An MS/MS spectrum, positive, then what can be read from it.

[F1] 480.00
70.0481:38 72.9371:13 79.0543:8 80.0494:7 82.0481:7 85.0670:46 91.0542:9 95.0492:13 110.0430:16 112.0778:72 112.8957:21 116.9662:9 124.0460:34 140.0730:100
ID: Small ions: 95.0492 C6H7O+, 91.0542 C7H7+, 80.0494 C5H6N+, 79.0543 C6H7+. Retention time: 3.0 min.

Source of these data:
Species named by the depositors: Water
Run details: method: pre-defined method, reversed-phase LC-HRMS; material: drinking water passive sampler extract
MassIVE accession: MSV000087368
